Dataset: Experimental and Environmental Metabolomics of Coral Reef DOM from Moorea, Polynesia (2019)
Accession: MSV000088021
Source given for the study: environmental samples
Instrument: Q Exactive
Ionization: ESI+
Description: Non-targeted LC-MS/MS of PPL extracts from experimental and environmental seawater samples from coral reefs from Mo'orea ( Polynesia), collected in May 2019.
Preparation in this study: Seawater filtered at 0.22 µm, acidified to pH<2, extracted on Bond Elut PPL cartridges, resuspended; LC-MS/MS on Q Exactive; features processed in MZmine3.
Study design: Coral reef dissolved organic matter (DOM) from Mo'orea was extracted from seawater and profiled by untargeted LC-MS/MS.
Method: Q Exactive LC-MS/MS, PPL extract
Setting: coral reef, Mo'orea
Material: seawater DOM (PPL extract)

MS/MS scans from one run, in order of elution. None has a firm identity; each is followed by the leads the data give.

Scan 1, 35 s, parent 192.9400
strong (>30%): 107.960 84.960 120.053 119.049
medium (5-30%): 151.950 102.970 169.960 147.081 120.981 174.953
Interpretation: Probably not a sample metabolite as such: calcium adduct ion, CaCHN2O7+.

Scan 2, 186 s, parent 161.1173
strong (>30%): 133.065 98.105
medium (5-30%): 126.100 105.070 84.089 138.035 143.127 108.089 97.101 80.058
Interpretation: Ion formula probably C8H17O3+. Much of the strong signal is not assigned to this ion.

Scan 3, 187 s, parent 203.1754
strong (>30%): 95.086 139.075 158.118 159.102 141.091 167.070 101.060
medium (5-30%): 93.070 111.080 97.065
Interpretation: Mass differences fit C2H7N to 158.118. Low-mass fragments fit 158.118 C8H16NO2+, 101.060 C5H9O2+, 95.086 C7H11+. No formula scored well. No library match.

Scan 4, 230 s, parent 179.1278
strong (>30%): 89.060 [C4H9O2+ (loss of C4H10O2)] 117.091 [C6H13O2+ (loss of C2H6O2)]
medium (5-30%): 133.086 [C6H13O3+ (loss of C2H6O)] 137.060 161.096 133.065 137.096 133.101 119.086 105.070
Interpretation: [M+H]+ of C8H18O4; a weak lead is 2-[2-(2-Ethoxyethoxy)ethoxy]ethanol, CCOCCOCCOCCO or something close to it.
Ranked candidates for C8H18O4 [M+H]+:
  2-[2-(2-Ethoxyethoxy)ethoxy]ethanol, CCOCCOCCOCCO (28%)
  something else (72%)

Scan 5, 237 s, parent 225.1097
strong (>30%): 225.110 [C10H18NaO4+ precursor]
medium (5-30%): 207.101 165.091 [C10H13O2+ (loss of H5NaO2)] 123.080 [C8H11O+] 99.044 [C5H7O2+] 149.060 125.060 [C7H9O2+] 119.086 [C9H11+] 167.070 149.096 [C10H13O+ (loss of H5NaO3)]
Interpretation: Ion C10H18NaO4+, likely [M+Na]+ of C10H18O4; structure open.

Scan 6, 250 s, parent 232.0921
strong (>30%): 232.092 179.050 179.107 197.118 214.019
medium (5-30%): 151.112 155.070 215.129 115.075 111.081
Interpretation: No formula scored well. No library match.

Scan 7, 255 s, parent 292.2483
strong (>30%): 175.148 [C13H19+] 211.169 [C13H23O2+ (loss of C2H11NO2)] 135.117 [C10H15+] 193.159 [C13H21O+ (loss of C2H13NO3)]
medium (5-30%): 133.101 [C10H13+] 119.086 [C9H11+] 153.127 [C10H17O+] 137.096 [C9H13O+] 95.086 [C7H11+] 99.044 [C5H7O2+]
Interpretation: Ion formula probably C15H34NO4+.

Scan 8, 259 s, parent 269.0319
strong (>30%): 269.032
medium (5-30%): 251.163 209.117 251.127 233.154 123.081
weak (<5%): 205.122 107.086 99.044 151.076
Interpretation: Low-mass fragments fit 99.044 C5H7O2+. No formula scored well. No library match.

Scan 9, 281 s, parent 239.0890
strong (>30%): 239.089 [C10H16NaO5+ precursor]
medium (5-30%): 163.075 [C10H11O2+ (loss of H5NaO3)] 105.034 [C7H5O+] 99.044 [C5H7O2+] 221.116 161.096 179.107
weak (<5%): 203.107 95.049 [C6H7O+] 133.101
Interpretation: Ion formula probably C10H16NaO5+. Another ion of the same compound would help confirm this.

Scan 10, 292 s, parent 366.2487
strong (>30%): 167.107 [C10H15O2+] 85.065 [C5H9O+]
medium (5-30%): 185.117 [C10H17O3+] 165.112 [C7H17O4+] 149.096 [C10H13O+] 107.086 [C8H11+] 109.065 [C7H9O+] 103.075 [C5H11O2+] 121.101 125.096 [C8H13O+]
Interpretation: Ion formula probably C17H36NO7+. This scan alone may not settle the call.

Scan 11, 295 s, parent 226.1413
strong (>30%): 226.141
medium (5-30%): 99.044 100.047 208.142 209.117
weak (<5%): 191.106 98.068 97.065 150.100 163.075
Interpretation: No formula scored well. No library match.

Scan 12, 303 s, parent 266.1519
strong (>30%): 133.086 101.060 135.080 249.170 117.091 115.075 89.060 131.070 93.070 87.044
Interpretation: Low-mass fragments fit 135.080 C9H11O+, 133.086 C6H13O3+, 131.070 C6H11O3+, 117.091 C6H13O2+, 115.075 C6H11O2+, 101.060 C5H9O2+, 93.070 C7H9+, 89.060 C4H9O2+, 87.044 C4H7O2+. No formula scored well. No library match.

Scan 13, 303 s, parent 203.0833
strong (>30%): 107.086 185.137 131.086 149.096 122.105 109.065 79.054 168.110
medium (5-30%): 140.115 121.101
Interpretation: Low-mass fragments fit 131.086 C10H11+, 109.065 C7H9O+, 107.086 C8H11+, 79.054 C6H7+. No formula scored well. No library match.

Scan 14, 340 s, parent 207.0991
strong (>30%): 89.060 [C4H9O2+] 207.099 [C10H16NaO3+ precursor]
medium (5-30%): 133.086 [C6H13O3+ (loss of C4H3Na)] 101.096 [C6H13O+] 151.097 83.086 [C6H11+]
weak (<5%): 149.096 [C10H13O+ (loss of H3NaO2)] 145.122 107.070 189.127
Interpretation: Ion C10H16NaO3+, likely [M+Na]+ of C10H16O3; structure open. This scan alone may not settle the call.

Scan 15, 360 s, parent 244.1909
strong (>30%): 121.065 [C8H9O+] 143.107 [C8H15O2+] 165.091 209.154 [C13H21O2+ (loss of H2O + NH3)] 227.128
medium (5-30%): 89.060 93.070 [C7H9+] 191.143 [C13H19O+ (loss of 2 H2O + NH3)] 125.096 [C8H13O+] 133.101 [C10H13+]
Interpretation: Ion formula probably C13H26NO3+.

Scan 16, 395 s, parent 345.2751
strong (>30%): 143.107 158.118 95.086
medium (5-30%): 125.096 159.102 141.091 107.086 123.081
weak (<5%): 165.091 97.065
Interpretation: Formula candidates: C18H37N2O4+ (95% of fragment height). The first would be C18H36N2O4 as [M+H]+. If C18H37N2O4+: assigned ions: 165.091 C10H13O2+, 159.102 C8H15O3+, 158.118 C8H16NO2+, 143.107 C8H15O2+, 141.091 C8H13O2+, 125.096 C8H13O+, 123.081 C8H11O+, 107.086 C8H11+, 97.065 C6H9O+, 95.086 C7H11+. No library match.

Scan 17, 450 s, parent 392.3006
strong (>30%): 167.107 [C10H15O2+] 85.065 [C5H9O+]
medium (5-30%): 185.117 [C10H17O3+] 149.096 [C10H13O+] 107.086 [C8H11+] 121.101 109.065 [C7H9O+] 139.112 [C9H15O+] 125.096 [C8H13O+] 131.085 [C10H11+]
Interpretation: Ion C20H42NO6+, likely [M+NH4]+ of C20H38O6; structure open.

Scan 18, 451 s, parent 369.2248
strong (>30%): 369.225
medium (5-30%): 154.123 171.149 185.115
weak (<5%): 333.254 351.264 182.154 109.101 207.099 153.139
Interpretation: The ion is C18H34NaO6+. Another ion of the same compound would help confirm this.

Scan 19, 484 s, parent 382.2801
strong (>30%): 161.117 [C8H17O3+] 117.091 [C6H13O2+] 173.117 [C9H17O3+] 155.107 [C9H15O2+] 359.029
medium (5-30%): 109.101 [C8H13+] 172.133 [C9H18NO2+] 149.060 [C9H9O2+] 137.096 [C9H13O+] 187.133 [C10H19O3+]
Interpretation: Ion formula probably C18H40NO7+.

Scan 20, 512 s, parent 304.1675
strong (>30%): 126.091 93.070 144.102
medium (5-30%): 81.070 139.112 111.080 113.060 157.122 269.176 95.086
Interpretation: Low-mass fragments fit 157.122 C9H17O2+, 144.102 C7H14NO2+, 139.112 C9H15O+, 126.091 C7H12NO+, 113.060 C6H9O2+, 111.080 C7H11O+, 95.086 C7H11+, 93.070 C7H9+, 81.070 C6H9+. Formula candidates: C14H27NO4P+ (96% of fragment height). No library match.

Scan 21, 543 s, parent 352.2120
strong (>30%): 229.159 [C16H21O+] 201.164 [C15H21+] 317.211 299.200 95.086 [C7H11+] 317.175 [C19H25O4+ (loss of H2O + NH3)] 151.076 [C9H11O2+] 140.107 [C8H14NO+] 95.049 [C6H7O+] 352.217
Interpretation: Ion formula probably C19H30NO5+.

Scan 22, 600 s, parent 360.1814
strong (>30%): 125.096 [C8H13O+] 107.086 [C8H11+] 182.154 [C11H20NO+] 143.107 [C8H15O2+] 200.165 137.096 [C9H13O+] 119.086 [C9H11+] 93.070 [C7H9+] 167.107 [C10H15O2+] 205.080
Interpretation: Ion formula probably C20H26NO5+. This scan alone may not settle the call.

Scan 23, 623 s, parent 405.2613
strong (>30%): 405.259 [C22H38NaO5+ precursor]
medium (5-30%): 233.151 [C13H22NaO2+] 107.086 [C8H11+] 150.100 167.107 [C10H15O2+] 168.110 149.096 [C10H13O+] 85.065 [C5H9O+]
weak (<5%): 108.089 131.086 [C10H11+]
Interpretation: Ion formula probably C22H38NaO5+.

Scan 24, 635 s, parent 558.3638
strong (>30%): 163.075 [C10H11O2+]
medium (5-30%): 89.060 [C4H9O2+] 105.034 [C7H5O+] 145.122 [C8H17O2+] 149.060 [C9H9O2+] 93.070 [C7H9+] 231.159 [C12H23O4+] 158.118 [C8H16NO2+] 107.086 [C8H11+]
weak (<5%): 125.096 [C8H13O+]
Interpretation: Ion C29H52NO9+, likely [M+NH4]+ of C29H48O9; structure open.

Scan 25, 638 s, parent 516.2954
strong (>30%): 133.101 [C10H13+] 93.070 [C7H9+] 151.112 [C10H15O+]
medium (5-30%): 149.060 [C9H9O2+] 91.054 [C7H7+] 121.065 [C8H9O+] 105.070 [C8H9+]
weak (<5%): 95.049 [C6H7O+] 107.086 [C8H11+] 81.070 [C6H9+]
Interpretation: Ion formula probably C29H42NO7+.

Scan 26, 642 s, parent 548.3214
strong (>30%): 163.075 [C10H11O2+]
medium (5-30%): 105.034 [C7H5O+] 121.065 [C8H9O+] 149.060 [C9H9O2+] 93.070 [C7H9+] 199.133 [C11H19O3+] 109.101 [C8H13+]
weak (<5%): 213.148 151.112 220.976
Interpretation: Ion formula probably C30H46NO8+.

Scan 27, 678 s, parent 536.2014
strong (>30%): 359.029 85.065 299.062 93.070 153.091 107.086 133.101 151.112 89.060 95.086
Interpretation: Low-mass fragments fit 153.091 C9H13O2+, 151.112 C10H15O+, 133.101 C10H13+, 107.086 C8H11+, 95.086 C7H11+, 93.070 C7H9+, 89.060 C4H9O2+, 85.065 C5H9O+. No formula scored well. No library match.

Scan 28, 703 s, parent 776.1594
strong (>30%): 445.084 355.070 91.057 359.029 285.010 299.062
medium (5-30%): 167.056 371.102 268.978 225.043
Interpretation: No formula scored well. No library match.

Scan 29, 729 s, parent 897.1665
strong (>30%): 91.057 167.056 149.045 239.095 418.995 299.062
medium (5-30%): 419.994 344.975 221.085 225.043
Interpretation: Low-mass fragments fit 149.045 C5H9O5+. No formula scored well. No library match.

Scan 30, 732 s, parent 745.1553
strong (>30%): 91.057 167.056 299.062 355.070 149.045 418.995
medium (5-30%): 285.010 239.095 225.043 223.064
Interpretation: Reads as siloxane background ion.
